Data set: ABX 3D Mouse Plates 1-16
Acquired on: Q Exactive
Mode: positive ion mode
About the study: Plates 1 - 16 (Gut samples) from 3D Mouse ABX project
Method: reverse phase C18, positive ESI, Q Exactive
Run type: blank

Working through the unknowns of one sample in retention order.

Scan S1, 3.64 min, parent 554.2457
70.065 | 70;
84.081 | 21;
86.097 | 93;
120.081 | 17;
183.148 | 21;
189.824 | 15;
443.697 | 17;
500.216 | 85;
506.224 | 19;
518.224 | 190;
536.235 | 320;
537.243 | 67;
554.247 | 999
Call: Neutral losses: H2O to 536.235, 2 H2O to 518.224, 3 H2O to 500.216. Fragments with one fitting formula: 120.081 C8H10N+, 86.097 C5H12N+, 84.081 C5H10N+, 70.065 C4H8N+. Often a marker: 86.097 (leucine or isoleucine immonium), 70.065 (proline immonium); isomers are possible. Tentative formulas, best first: C34H37NO4P+ (87% of fragment height).

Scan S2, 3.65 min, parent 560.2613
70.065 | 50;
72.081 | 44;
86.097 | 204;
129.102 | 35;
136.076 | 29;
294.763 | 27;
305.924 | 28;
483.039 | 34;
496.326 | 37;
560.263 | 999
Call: Fragments with one fitting formula: 136.076 C8H10NO+, 129.102 C6H13N2O+, 86.097 C5H12N+, 72.081 C4H10N+, 70.065 C4H8N+. Often a marker: 86.097 (leucine or isoleucine immonium), 70.065 (proline immonium); isomers are possible.

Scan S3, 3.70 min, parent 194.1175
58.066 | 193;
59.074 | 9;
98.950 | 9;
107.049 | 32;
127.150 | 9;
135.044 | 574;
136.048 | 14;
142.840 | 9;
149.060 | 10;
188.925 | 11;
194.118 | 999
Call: [M]+ of C11H16NO2; best candidate, uncertain: (4-carboxyphenyl)methyl-trimethylazanium, C[N+](C)(C)Cc1ccc(C(=O)O)cc1. Confidence 0.58.
Chance of each structure for C11H16NO2 [M]+: 58% (4-carboxyphenyl)methyl-trimethylazanium, C[N+](C)(C)Cc1ccc(C(=O)O)cc1; 6% (3-carboxyphenyl)methyl-trimethylazanium, C[N+](C)(C)Cc1cccc(C(=O)O)c1; 36% something else
Assigned peaks: 194.118 precursor; 135.044 C8H7O2+ (loss of C3H9N); 107.049 C7H7O+ (loss of C4H9NO); 58.066 C3H8N+

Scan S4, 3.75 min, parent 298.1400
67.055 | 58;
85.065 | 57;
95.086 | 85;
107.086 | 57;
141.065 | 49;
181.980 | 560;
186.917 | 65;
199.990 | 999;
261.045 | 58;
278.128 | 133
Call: Fragments with one fitting formula: 107.086 C8H11+, 95.086 C7H11+, 85.065 C5H9O+, 67.055 C5H7+.

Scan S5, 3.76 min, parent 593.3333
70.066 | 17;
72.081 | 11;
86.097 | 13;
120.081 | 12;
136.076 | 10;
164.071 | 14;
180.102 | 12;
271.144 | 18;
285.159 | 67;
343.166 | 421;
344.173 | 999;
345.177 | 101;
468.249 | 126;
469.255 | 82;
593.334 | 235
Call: C33H45N4O6+; most likely C33H44N4O6 as [M+H]+. No structure assigned. Confidence 0.74.
Chance of each structure for C33H44N4O6 [M+H]+: 16% CCC1=C(C)C(Cc2[nH]c(C=C3N=C(CC4NC(=O)C(C)C4CC)C(C)=C3CCC(=O)O)c(CCC(=O)O)c2C)NC1=O (in silico); 84% something else
Assigned peaks: 593.334 precursor; 468.249 C26H34N3O5+; 344.173 C19H24N2O4+•; 343.166 C19H23N2O4+; 285.159 C17H21N2O2+

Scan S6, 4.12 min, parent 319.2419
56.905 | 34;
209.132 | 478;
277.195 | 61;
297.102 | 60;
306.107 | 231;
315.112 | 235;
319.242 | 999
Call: Ion formula probably C24H31+. This scan alone may not settle the call. Confidence 0.74.
Assigned peaks: 319.242 precursor; 277.195 C21H25+ (loss of C3H6); 209.132 C16H17+

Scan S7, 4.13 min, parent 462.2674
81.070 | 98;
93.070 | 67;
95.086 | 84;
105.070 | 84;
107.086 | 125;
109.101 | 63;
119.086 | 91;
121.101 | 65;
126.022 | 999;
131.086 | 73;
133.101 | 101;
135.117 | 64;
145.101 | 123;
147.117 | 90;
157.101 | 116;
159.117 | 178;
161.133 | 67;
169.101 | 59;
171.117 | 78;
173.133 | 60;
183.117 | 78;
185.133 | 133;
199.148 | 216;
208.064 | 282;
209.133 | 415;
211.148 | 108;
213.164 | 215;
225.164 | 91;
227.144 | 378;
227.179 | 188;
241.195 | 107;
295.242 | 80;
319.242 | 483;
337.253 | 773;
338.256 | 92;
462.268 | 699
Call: Ion formula probably C26H40NO4S+. Confidence 0.64.
Assigned peaks: 462.268 precursor; 337.253 C24H33O+; 319.242 C24H31+; 295.242 C22H31+; 241.195 C18H25+; 227.179 C17H23+; 227.144 C16H19O+; 225.164 C17H21+; 213.164 C16H21+; 211.148 C16H19+; 209.133 C16H17+; 208.064 C7H14NO4S+; 199.148 C15H19+; 185.133 C14H17+; 183.117 C14H15+; 173.133 C13H17+; 171.117 C13H15+; 169.101 C13H13+; 161.133 C12H17+; 159.117 C12H15+; 157.101 C12H13+; 147.117 C11H15+; 145.101 C11H13+; 135.117 C10H15+; 133.101 C10H13+; 131.086 C10H11+; 126.022 C2H8NO3S+; 121.101 C9H13+; 119.086 C9H11+; 109.101 C8H13+; 107.086 C8H11+; 105.070 C8H9+; 95.086 C7H11+; 93.070 C7H9+; 81.070 C6H9+

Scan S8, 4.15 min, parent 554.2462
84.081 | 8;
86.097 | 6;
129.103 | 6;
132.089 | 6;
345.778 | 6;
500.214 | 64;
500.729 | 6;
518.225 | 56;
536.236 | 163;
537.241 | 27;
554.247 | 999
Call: Neutral losses: H2O to 536.236, 2 H2O to 518.225, 3 H2O to 500.214. Tentative formulas, best first: C36H32N3O3+ (90% of fragment height).

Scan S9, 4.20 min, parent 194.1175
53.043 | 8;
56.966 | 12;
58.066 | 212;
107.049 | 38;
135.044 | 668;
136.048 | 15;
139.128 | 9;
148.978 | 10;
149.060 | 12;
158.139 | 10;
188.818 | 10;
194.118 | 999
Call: [M]+ of C11H16NO2; best candidate, uncertain: (4-carboxyphenyl)methyl-trimethylazanium, C[N+](C)(C)Cc1ccc(C(=O)O)cc1. Confidence 0.58.
Chance of each structure for C11H16NO2 [M]+: 58% (4-carboxyphenyl)methyl-trimethylazanium, C[N+](C)(C)Cc1ccc(C(=O)O)cc1; 6% (3-carboxyphenyl)methyl-trimethylazanium, C[N+](C)(C)Cc1cccc(C(=O)O)c1; 36% something else
Assigned peaks: 194.118 precursor; 135.044 C8H7O2+ (loss of C3H9N); 107.049 C7H7O+ (loss of C4H9NO); 58.066 C3H8N+

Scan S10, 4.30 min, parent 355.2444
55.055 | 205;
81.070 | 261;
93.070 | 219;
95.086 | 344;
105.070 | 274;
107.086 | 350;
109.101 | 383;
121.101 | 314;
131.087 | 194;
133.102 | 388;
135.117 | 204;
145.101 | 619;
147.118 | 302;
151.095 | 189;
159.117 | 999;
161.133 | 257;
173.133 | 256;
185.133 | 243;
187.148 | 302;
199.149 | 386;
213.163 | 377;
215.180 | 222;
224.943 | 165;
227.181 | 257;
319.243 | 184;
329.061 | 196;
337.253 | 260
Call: Fragments with one fitting formula: 173.133 C13H17+, 161.133 C12H17+, 159.117 C12H15+, 147.118 C11H15+, 145.101 C11H13+, 135.117 C10H15+, 133.102 C10H13+, 121.101 C9H13+, 109.101 C8H13+, 107.086 C8H11+, 105.070 C8H9+, 95.086 C7H11+, 93.070 C7H9+, 81.070 C6H9+, 55.055 C4H7+.

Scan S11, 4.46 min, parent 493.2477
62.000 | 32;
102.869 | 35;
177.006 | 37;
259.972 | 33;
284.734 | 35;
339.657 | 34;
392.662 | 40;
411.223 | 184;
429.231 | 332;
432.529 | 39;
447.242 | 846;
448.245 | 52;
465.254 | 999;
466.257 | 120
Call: Neutral losses: CO to 465.254, CH2O2 to 447.242, CH2O2 + H2O to 429.231. Tentative formulas, best first: C24H37N4O5S+ (66% of fragment height).

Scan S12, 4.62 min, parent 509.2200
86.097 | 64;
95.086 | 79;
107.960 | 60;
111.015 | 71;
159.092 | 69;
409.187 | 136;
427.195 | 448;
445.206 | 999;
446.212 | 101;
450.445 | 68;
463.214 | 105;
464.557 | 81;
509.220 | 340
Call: Neutral losses: CH2O2 to 463.214, CH2O2 + H2O to 445.206. Fragments with one fitting formula: 159.092 C10H11N2+, 95.086 C7H11+, 86.097 C5H12N+.

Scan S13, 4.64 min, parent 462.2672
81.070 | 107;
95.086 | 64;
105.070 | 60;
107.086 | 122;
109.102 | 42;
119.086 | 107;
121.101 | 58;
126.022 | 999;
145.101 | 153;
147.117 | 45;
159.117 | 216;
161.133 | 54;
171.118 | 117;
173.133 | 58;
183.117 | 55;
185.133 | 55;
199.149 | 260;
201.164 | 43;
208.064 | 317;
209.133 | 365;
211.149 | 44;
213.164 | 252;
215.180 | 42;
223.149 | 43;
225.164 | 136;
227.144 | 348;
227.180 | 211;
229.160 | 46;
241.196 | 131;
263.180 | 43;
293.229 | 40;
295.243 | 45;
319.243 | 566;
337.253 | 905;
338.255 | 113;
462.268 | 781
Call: Ion formula probably C26H40NO4S+. Confidence 0.64.
Assigned peaks: 462.268 precursor; 337.253 C24H33O+; 319.243 C24H31+; 295.243 C22H31+; 293.229 C19H33S+; 263.180 C20H23+; 241.196 C18H25+; 229.160 C16H21O+; 227.180 C17H23+; 227.144 C16H19O+; 225.164 C17H21+; 223.149 C17H19+; 215.180 C16H23+; 213.164 C16H21+; 211.149 C16H19+; 209.133 C16H17+; 208.064 C7H14NO4S+; 201.164 C15H21+; 199.149 C15H19+; 185.133 C14H17+; 183.117 C14H15+; 173.133 C13H17+; 171.118 C13H15+; 161.133 C12H17+; 159.117 C12H15+; 147.117 C11H15+; 145.101 C11H13+; 126.022 C2H8NO3S+; 121.101 C9H13+; 119.086 C9H11+; 109.102 C8H13+; 107.086 C8H11+; 105.070 C8H9+; 95.086 C7H11+; 81.070 C6H9+

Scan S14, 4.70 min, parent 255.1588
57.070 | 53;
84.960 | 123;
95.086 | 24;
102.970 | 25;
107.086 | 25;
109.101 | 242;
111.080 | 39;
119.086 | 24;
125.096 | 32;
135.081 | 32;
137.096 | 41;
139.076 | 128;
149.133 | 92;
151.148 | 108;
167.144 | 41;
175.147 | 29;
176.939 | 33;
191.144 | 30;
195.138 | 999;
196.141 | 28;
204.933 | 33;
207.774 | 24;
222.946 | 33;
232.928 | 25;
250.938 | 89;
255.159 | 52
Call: C14H23O4+; most likely C14H22O4 as [M+H]+. No structure assigned. Confidence 0.90.
Assigned peaks: 255.159 precursor; 195.138 C12H19O2+ (loss of C2H4O2); 167.144 C11H19O+ (loss of C3H4O3); 151.148 C11H19+; 149.133 C11H17+; 139.076 C8H11O2+; 137.096 C9H13O+; 109.101 C8H13+; 57.070 C4H9+

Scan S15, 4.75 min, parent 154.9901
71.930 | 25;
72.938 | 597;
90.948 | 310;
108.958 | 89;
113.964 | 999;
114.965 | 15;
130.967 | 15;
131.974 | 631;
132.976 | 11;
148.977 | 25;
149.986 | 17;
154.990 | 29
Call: Likely inorganic or metal-containing ion. Confidence 0.80.

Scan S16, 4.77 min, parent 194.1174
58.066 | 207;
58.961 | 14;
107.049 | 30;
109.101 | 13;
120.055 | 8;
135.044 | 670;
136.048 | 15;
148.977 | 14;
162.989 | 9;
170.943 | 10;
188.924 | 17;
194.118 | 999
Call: [M]+ of C11H16NO2; best candidate, uncertain: (4-carboxyphenyl)methyl-trimethylazanium, C[N+](C)(C)Cc1ccc(C(=O)O)cc1. Confidence 0.58.
Chance of each structure for C11H16NO2 [M]+: 58% (4-carboxyphenyl)methyl-trimethylazanium, C[N+](C)(C)Cc1ccc(C(=O)O)cc1; 6% (3-carboxyphenyl)methyl-trimethylazanium, C[N+](C)(C)Cc1cccc(C(=O)O)c1; 36% something else
Assigned peaks: 194.118 precursor; 135.044 C8H7O2+ (loss of C3H9N); 107.049 C7H7O+ (loss of C4H9NO); 58.066 C3H8N+
